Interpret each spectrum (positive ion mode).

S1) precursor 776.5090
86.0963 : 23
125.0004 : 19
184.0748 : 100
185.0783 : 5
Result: Best ion formula, uncertain: C40H75NO11P+. RT = 225 s.
Structure candidates for C40H74NO11P [M+H]+, most likely first: CCCCCCCCCCCCCC(=O)OCC(COP(=O)([O-])OCC[N+](C)(C)C)OC(=O)CC=CCC1C(O)CC(O)C1C=CC(O)CCCCC: 0.07; CCCCCCCCCCCCCC(=O)OC(COC(=O)CC=CCC1C(O)CC(O)C1C=CC(O)CCCCC)COP(=O)([O-])OCC[N+](C)(C)C: 0.05; other: 0.88

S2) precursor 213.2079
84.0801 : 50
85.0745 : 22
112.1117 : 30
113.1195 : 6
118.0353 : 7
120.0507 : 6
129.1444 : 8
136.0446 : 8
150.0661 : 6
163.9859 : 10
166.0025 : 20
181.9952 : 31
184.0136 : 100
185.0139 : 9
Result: By mass alone: 112.1117 C7H14N+, 85.0745 C4H9N2+, 84.0801 C5H10N+. No confident formula. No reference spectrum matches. RT = 16 s

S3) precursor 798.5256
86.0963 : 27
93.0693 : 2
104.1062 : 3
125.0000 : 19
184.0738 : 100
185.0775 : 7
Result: Best ion formula, uncertain: C41H78NNaO10P+. Another ion of the same compound would help confirm this. RT = 236 s

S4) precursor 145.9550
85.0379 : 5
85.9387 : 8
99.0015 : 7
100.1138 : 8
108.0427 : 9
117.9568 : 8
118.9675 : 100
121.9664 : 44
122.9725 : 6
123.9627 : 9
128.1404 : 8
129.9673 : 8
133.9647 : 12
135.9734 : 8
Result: No confident formula. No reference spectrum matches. RT = 534 s

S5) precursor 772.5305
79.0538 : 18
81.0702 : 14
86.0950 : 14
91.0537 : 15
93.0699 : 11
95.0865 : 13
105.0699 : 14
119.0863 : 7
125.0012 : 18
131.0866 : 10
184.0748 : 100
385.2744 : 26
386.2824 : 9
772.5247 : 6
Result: Best ion formula, uncertain: C45H75NO7P+. Another ion of the same compound would help confirm this. RT = 326 s

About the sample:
Sample origin: Mus musculus
Instrument: maXis
Study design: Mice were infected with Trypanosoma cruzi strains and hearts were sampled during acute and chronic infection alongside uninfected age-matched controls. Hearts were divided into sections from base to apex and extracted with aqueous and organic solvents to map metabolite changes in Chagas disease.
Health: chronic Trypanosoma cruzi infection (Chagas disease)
Material: heart tissue
Title: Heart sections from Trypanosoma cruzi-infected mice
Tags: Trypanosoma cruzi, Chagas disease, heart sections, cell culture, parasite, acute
